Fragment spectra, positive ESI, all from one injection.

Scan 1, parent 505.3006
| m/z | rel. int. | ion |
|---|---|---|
| 249.159 | 127 | C14H21N2O2+ |
| 230.157 | 107 |  |
| 230.112 | 38 |  |
| 229.154 | 999 | C11H21N2O3+ |
| 226.119 | 41 | C10H16N3O3+ |
| 215.139 | 21 |  |
| 183.149 | 61 | C10H19N2O+ |
| 137.079 | 23 |  |
| 136.075 | 297 | C8H10NO+ |
Call: [M+H]+ of C26H40N4O6; a weak lead is CCC(C)C(NC(=O)C1CCCN1C(=O)C(NC(=O)C(N)Cc1ccc(O)cc1)C(C)CC)C(=O)O or something close to it. Eluted at 4.7 min.
Chance of each structure for C26H40N4O6 [M+H]+: CCC(C)C(NC(=O)C1CCCN1C(=O)C(NC(=O)C(N)Cc1ccc(O)cc1)C(C)CC)C(=O)O 0.38; CCC(C)C(NC(=O)C1CCCN1C(=O)C(CC(C)C)NC(=O)C(N)Cc1ccc(O)cc1)C(=O)O (in silico) 0.03; CCC(C)C(NC(=O)C(N)Cc1ccc(O)cc1)C(=O)N1CCCC1C(=O)NC(CC(C)C)C(=O)O (in silico) 0.03; other 0.56

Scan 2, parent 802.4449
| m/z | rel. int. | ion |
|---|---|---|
| 802.444 | 416 | C38H60N9O10+ precursor |
| 560.329 | 55 |  |
| 559.322 | 153 |  |
| 531.327 | 49 |  |
| 505.248 | 59 |  |
| 504.246 | 284 |  |
| 407.192 | 71 |  |
| 396.260 | 40 |  |
| 299.208 | 95 | C14H27N4O3+ |
| 261.124 | 67 |  |
| 245.132 | 114 |  |
| 244.129 | 999 |  |
| 233.127 | 37 |  |
| 147.077 | 44 | C5H11N2O3+ |
Call: [M+H]+ of C38H59N9O10; a weak lead is CC(NC(=O)C(N)CCCCN)C(=O)NC(C(=O)N1CCCC1C(=O)NC(Cc1ccc(O)cc1)C(=O)N1CCCC1C(=O)NC(CCC(N)=O)C(=O)O)C(C)C or something close to it. Eluted at 3.7 min.
Chance of each structure for C38H59N9O10 [M+H]+: CC(NC(=O)C(N)CCCCN)C(=O)NC(C(=O)N1CCCC1C(=O)NC(Cc1ccc(O)cc1)C(=O)N1CCCC1C(=O)NC(CCC(N)=O)C(=O)O)C(C)C 0.52; CC(N)C(=O)NC(CCCCN)C(=O)NC(C(=O)N1CCCC1C(=O)NC(Cc1ccc(O)cc1)C(=O)N1CCCC1C(=O)NC(CCC(N)=O)C(=O)O)C(C)C (in silico) 0.04; other 0.44

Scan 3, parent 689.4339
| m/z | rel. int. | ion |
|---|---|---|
| 689.431 | 207 | C34H57N8O7+ precursor |
| 461.286 | 139 |  |
| 440.292 | 45 |  |
| 439.290 | 193 |  |
| 252.153 | 70 |  |
| 251.150 | 492 |  |
| 230.158 | 125 |  |
| 229.154 | 999 | C11H21N2O3+ |
| 224.157 | 45 |  |
| 223.155 | 389 | C11H19N4O+ |
| 211.144 | 111 | C11H19N2O2+ |
| 183.149 | 86 | C10H19N2O+ |
| 178.133 | 44 |  |
| 110.071 | 100 | C5H8N3+ |
Call: [M+H]+ of C34H56N8O7; a weak lead is CC(C)CC(NC(=O)C1CCCN1C(=O)C(CC(C)C)NC(=O)C1CCCN1C(=O)C(CC(C)C)NC(=O)C(N)Cc1cnc[nH]1)C(=O)O or something close to it. Eluted at 4.7 min.
Chance of each structure for C34H56N8O7 [M+H]+: CC(C)CC(NC(=O)C1CCCN1C(=O)C(CC(C)C)NC(=O)C1CCCN1C(=O)C(CC(C)C)NC(=O)C(N)Cc1cnc[nH]1)C(=O)O 0.31; CC(C)CC(N)C(=O)NC(Cc1cnc[nH]1)C(=O)NC(CC(C)C)C(=O)N1CCCC1C(=O)NC(CC(C)C)C(=O)N1CCCC1C(=O)O 0.04; other 0.65

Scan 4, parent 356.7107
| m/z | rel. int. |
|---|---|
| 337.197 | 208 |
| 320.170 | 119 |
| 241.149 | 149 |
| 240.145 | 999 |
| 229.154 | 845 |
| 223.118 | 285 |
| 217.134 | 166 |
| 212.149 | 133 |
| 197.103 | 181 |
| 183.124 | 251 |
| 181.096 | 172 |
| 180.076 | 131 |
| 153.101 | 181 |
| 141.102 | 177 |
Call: No formula scored well. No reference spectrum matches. Eluted at 4.6 min.

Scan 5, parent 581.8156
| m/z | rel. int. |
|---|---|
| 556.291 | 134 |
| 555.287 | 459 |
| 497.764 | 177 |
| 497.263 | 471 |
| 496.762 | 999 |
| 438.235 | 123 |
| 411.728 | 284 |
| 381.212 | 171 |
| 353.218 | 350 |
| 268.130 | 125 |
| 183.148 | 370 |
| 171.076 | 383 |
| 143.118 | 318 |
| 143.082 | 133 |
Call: Small ions: 171.076 C7H11N2O3+, 143.118 C7H15N2O+. No formula scored well. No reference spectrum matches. Eluted at 3.9 min.

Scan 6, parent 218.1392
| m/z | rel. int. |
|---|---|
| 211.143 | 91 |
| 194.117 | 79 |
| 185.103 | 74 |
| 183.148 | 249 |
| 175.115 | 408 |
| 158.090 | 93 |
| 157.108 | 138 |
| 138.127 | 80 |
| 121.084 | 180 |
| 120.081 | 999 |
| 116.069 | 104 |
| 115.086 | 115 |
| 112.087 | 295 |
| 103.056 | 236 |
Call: Small ions: 138.127 C9H16N+. No formula scored well. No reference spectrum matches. Eluted at 4.1 min.

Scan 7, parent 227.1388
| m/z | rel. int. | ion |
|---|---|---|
| 227.138 | 999 | C11H19N2O3+ precursor |
| 210.111 | 56 | C11H16NO3+ |
| 199.144 | 311 | C10H19N2O2+ |
| 183.148 | 53 | C10H19N2O+ |
| 182.118 | 44 | C10H16NO2+ |
| 181.097 | 68 | C9H13N2O2+ |
| 170.068 | 224 | C7H10N2O3+• |
| 154.123 | 50 | C9H16NO+ |
| 153.138 | 65 | C9H17N2+ |
| 143.081 | 64 | C6H11N2O2+ |
| 136.111 | 281 |  |
| 125.071 | 75 | C6H9N2O+ |
| 114.091 | 196 | C6H12NO+ |
| 114.056 | 237 | C5H8NO2+ |
Call: [M+H]+ of C11H18N2O3; a weak lead is cyclo(L-Leu-L-4-Hyp), CC(C)CC1NC(=O)C2CC(O)CN2C1=O or something close to it. Eluted at 4.5 min.
Chance of each structure for C11H18N2O3 [M+H]+: cyclo(L-Leu-L-4-Hyp), CC(C)CC1NC(=O)C2CC(O)CN2C1=O 0.14; CCC(C)C1NC(=O)C2CC(O)CN2C1=O 0.06; other 0.80

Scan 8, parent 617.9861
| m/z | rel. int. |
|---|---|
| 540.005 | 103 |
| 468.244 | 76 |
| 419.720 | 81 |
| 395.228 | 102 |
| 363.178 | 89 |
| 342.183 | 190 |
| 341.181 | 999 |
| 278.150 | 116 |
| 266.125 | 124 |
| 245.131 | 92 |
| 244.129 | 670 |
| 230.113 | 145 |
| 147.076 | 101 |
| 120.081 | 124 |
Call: Small ions: 147.076 C5H11N2O3+, 120.081 C8H10N+. No formula scored well. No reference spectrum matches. Eluted at 4.4 min.

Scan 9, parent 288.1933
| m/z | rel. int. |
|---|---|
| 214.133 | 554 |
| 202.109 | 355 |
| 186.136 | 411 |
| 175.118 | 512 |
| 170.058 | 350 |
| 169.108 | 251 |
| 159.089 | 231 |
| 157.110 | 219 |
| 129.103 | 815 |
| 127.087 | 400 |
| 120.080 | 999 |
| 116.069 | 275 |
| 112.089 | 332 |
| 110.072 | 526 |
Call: Small ions: 127.087 C6H11N2O+, 120.080 C8H10N+. Possible markers: 120.080 (phenylalanine immonium). No formula scored well. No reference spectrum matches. Eluted at 4.0 min.

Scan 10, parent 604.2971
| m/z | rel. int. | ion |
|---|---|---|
| 604.298 | 350 | C29H42N5O9+ precursor |
| 490.238 | 177 |  |
| 489.234 | 530 | C24H33N4O7+ |
| 441.234 | 204 | C20H33N4O7+ |
| 360.192 | 341 | C19H26N3O4+ |
| 342.181 | 143 | C19H24N3O3+ |
| 326.171 | 764 | C15H24N3O5+ |
| 262.126 | 141 |  |
| 261.123 | 999 | C14H17N2O3+ |
| 233.128 | 727 | C13H17N2O2+ |
| 227.102 | 804 | C10H15N2O4+ |
| 197.128 | 630 | C10H17N2O2+ |
| 169.133 | 586 | C9H17N2O+ |
| 136.076 | 427 | C8H10NO+ |
Call: [M+H]+ of C29H41N5O9; probably beta-casochemotide-1, CC(C)C(NC(=O)C1CCCN1C(=O)C(N)Cc1ccc(O)cc1)C(=O)NC(CCC(=O)O)C(=O)N1CCCC1C(=O)O or a near isomer. Eluted at 4.1 min.
Chance of each structure for C29H41N5O9 [M+H]+: beta-casochemotide-1, CC(C)C(NC(=O)C1CCCN1C(=O)C(N)Cc1ccc(O)cc1)C(=O)NC(CCC(=O)O)C(=O)N1CCCC1C(=O)O 0.74; other 0.26

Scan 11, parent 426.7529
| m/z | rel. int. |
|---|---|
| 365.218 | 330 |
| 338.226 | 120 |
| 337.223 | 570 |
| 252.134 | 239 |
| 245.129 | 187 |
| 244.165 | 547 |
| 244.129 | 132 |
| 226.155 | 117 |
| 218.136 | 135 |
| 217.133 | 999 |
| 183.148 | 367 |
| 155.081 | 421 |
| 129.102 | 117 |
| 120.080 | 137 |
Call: Small ions: 155.081 C7H11N2O2+, 120.080 C8H10N+. No formula scored well. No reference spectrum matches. Eluted at 4.2 min.

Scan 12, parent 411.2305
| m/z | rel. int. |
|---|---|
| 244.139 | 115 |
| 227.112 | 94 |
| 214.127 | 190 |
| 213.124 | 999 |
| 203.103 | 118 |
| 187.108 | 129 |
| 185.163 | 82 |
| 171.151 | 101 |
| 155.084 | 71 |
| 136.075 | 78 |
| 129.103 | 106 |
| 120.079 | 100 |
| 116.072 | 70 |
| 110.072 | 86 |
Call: Small ions: 136.075 C8H10NO+, 129.103 C6H13N2O+. No formula scored well. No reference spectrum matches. Eluted at 3.8 min.

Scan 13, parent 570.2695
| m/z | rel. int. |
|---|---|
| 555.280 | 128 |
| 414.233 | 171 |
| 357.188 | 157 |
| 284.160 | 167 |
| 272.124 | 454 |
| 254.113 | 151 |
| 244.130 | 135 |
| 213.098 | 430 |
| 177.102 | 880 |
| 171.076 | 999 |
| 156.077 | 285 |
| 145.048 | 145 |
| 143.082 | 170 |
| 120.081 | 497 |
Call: Small ions: 120.081 C8H10N+. Possible markers: 120.081 (phenylalanine immonium). No formula scored well. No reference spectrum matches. Eluted at 3.9 min.

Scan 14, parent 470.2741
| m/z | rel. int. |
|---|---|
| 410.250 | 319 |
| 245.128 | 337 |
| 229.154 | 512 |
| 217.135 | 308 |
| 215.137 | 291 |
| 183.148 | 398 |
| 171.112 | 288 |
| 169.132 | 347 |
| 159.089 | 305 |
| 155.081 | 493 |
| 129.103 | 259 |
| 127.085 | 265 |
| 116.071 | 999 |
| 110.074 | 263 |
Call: Small ions: 116.071 C5H10NO2+. No formula scored well. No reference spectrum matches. Eluted at 4.5 min.

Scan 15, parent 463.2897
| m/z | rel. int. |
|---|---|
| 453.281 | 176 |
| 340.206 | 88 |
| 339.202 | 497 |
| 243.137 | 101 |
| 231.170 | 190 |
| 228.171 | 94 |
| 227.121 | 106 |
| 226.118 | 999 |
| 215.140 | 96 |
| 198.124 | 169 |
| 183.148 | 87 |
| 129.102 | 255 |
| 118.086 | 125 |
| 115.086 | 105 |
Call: Small ions: 118.086 C5H12NO2+, 115.086 C5H11N2O+. No formula scored well. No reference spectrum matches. Eluted at 4.5 min.

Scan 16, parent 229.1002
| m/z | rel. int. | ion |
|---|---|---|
| 200.089 | 69 |  |
| 199.087 | 227 |  |
| 182.099 | 142 |  |
| 181.097 | 999 | C9H13N2O2+ |
| 168.080 | 33 |  |
| 167.074 | 30 |  |
| 154.065 | 80 |  |
| 153.102 | 73 | C8H13N2O+ |
| 125.071 | 219 | C6H9N2O+ |
Call: [M+H]+ of C10H16N2O2S; a weak lead is cyclo(methionylpropyl), CSCCC1NC(=O)C2CCCN2C1=O or something close to it. Eluted at 4.7 min.
Chance of each structure for C10H16N2O2S [M+H]+: cyclo(methionylpropyl), CSCCC1NC(=O)C2CCCN2C1=O 0.57; other 0.43

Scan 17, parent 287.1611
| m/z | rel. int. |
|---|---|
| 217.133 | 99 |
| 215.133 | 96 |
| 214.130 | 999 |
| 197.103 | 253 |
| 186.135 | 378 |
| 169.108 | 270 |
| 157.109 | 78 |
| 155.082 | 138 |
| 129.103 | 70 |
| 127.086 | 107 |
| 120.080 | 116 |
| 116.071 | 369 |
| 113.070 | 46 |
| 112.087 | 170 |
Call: Small ions: 169.108 C7H13N4O+, 127.086 C6H11N2O+, 120.080 C8H10N+, 116.071 C5H10NO2+. No formula scored well. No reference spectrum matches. Eluted at 4.0 min.

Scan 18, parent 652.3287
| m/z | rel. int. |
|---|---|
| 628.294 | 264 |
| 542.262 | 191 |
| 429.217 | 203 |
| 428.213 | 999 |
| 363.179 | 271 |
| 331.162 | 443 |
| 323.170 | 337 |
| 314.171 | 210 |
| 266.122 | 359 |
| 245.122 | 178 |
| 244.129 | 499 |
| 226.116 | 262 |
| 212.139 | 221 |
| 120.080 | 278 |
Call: Small ions: 120.080 C8H10N+. Possible markers: 120.080 (phenylalanine immonium). No formula scored well. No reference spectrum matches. Eluted at 4.2 min.

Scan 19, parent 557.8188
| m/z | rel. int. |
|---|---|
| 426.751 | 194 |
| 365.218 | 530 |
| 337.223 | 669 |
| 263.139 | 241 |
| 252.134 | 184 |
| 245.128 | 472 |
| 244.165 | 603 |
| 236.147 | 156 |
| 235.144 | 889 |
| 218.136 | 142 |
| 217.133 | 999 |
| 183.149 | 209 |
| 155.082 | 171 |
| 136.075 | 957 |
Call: Small ions: 136.075 C8H10NO+. Possible markers: 136.075 (tyrosine immonium). No formula scored well. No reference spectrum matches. Eluted at 4.6 min.

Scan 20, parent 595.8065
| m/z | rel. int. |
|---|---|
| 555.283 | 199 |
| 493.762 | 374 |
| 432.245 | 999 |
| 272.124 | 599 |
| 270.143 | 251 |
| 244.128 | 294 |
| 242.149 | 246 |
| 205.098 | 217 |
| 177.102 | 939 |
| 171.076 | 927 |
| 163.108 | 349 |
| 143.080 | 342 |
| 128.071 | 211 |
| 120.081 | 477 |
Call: Small ions: 128.071 C6H10NO2+, 120.081 C8H10N+. Possible markers: 120.081 (phenylalanine immonium). No formula scored well. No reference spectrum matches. Eluted at 4.1 min.

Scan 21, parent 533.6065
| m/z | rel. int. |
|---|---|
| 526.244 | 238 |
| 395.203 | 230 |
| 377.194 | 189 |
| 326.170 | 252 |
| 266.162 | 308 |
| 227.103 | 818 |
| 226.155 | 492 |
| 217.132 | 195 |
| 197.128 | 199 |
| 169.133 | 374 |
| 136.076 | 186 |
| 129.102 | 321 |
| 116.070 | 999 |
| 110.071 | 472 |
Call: Small ions: 136.076 C8H10NO+, 129.102 C6H13N2O+, 116.070 C5H10NO2+. Possible markers: 136.076 (tyrosine immonium). No formula scored well. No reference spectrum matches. Eluted at 4.1 min.

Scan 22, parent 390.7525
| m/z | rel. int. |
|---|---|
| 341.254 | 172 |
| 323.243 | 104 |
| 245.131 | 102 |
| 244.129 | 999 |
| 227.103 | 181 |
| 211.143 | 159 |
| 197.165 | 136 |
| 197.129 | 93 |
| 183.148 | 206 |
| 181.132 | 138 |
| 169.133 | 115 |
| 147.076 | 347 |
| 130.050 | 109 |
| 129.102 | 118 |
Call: Small ions: 147.076 C5H11N2O3+, 130.050 C5H8NO3+, 129.102 C6H13N2O+. No formula scored well. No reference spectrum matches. Eluted at 4.0 min.

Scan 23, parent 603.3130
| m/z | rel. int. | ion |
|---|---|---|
| 603.314 | 123 | C29H43N6O8+ precursor |
| 504.245 | 37 |  |
| 407.192 | 67 | C19H27N4O6+ |
| 360.192 | 41 | C19H26N3O4+ |
| 261.122 | 55 | C14H17N2O3+ |
| 245.131 | 113 |  |
| 244.129 | 999 | C10H18N3O4+ |
| 233.128 | 72 | C13H17N2O2+ |
| 227.104 | 47 | C11H11N6+ |
| 198.131 | 24 |  |
| 197.128 | 191 | C10H17N2O2+ |
| 169.133 | 109 | C9H17N2O+ |
| 147.077 | 125 | C5H11N2O3+ |
| 136.076 | 55 | C8H10NO+ |
Call: [M+H]+ of C29H42N6O8; probably CC(C)C(N)C(=O)N1CCCC1C(=O)NC(Cc1ccc(O)cc1)C(=O)N1CCCC1C(=O)NC(CCC(N)=O)C(=O)O or a near isomer. Eluted at 3.9 min.
Chance of each structure for C29H42N6O8 [M+H]+: CC(C)C(N)C(=O)N1CCCC1C(=O)NC(Cc1ccc(O)cc1)C(=O)N1CCCC1C(=O)NC(CCC(N)=O)C(=O)O 0.78; other 0.22

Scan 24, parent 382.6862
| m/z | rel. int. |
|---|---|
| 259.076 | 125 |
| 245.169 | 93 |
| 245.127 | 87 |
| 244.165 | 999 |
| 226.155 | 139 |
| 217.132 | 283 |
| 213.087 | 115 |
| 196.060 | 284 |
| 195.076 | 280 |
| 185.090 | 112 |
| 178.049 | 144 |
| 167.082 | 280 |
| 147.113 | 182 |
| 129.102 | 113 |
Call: Small ions: 129.102 C6H13N2O+. No formula scored well. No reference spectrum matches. Eluted at 3.8 min.

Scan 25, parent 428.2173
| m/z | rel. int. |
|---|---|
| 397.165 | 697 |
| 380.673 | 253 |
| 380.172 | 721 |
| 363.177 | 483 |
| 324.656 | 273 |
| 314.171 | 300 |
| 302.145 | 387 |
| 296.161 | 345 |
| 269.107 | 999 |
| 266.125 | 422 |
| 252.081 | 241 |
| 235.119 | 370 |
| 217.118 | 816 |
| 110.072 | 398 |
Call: No formula scored well. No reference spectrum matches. Eluted at 3.7 min.

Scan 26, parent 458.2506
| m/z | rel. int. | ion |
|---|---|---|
| 458.250 | 202 | C22H32N7O4+ precursor |
| 431.259 | 220 |  |
| 430.255 | 999 | C21H32N7O3+ |
| 413.228 | 206 | C21H29N6O3+ |
| 360.191 | 144 |  |
| 263.139 | 239 | C14H19N2O3+ |
| 229.153 | 146 |  |
| 227.139 | 206 | C11H19N2O3+ |
| 217.134 | 192 | C13H17N2O+ |
| 214.130 | 132 | C8H16N5O2+ |
| 197.103 | 254 | C8H13N4O2+ |
| 169.109 | 292 | C7H13N4O+ |
| 157.107 | 114 |  |
| 155.081 | 122 | C7H11N2O2+ |
Call: Ion C22H32N7O4+, likely [M+H]+ of C22H31N7O4; structure open. Eluted at 4.5 min.

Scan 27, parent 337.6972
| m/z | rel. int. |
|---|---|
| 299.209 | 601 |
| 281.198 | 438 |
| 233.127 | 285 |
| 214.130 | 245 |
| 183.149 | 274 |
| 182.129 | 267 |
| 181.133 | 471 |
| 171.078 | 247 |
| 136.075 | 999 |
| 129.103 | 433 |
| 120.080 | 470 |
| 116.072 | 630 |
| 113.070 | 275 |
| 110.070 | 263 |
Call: Small ions: 136.075 C8H10NO+, 129.103 C6H13N2O+, 120.080 C8H10N+, 113.070 C5H9N2O+. Possible markers: 136.075 (tyrosine immonium), 120.080 (phenylalanine immonium). No formula scored well. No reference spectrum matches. Eluted at 3.9 min.

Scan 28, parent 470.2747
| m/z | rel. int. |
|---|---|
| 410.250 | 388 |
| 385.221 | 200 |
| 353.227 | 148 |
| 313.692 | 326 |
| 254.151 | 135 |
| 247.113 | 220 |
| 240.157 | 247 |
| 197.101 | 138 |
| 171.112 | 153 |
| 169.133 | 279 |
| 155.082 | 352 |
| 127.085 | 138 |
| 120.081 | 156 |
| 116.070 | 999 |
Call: Small ions: 155.082 C7H11N2O2+, 120.081 C8H10N+, 116.070 C5H10NO2+. Possible markers: 120.081 (phenylalanine immonium). No formula scored well. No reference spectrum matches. Eluted at 4.5 min.

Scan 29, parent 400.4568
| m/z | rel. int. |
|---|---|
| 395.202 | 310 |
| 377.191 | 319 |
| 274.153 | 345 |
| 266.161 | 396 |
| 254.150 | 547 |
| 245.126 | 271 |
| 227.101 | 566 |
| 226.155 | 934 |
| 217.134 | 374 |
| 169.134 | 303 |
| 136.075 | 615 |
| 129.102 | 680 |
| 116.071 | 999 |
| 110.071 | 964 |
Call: Small ions: 136.075 C8H10NO+, 129.102 C6H13N2O+, 116.071 C5H10NO2+, 110.071 C5H8N3+. Possible markers: 136.075 (tyrosine immonium), 110.071 (histidine immonium). No formula scored well. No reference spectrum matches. Eluted at 4.2 min.

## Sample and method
Organism: Cutibacterium acnes
Instrument: maXis
Treatment: monoculture
Material: culture XAD16 extract
Strain: KPA171202
Setting: anaerobic
Medium: BHI with XAD16
Extract: methanol-water (4:1)
Method: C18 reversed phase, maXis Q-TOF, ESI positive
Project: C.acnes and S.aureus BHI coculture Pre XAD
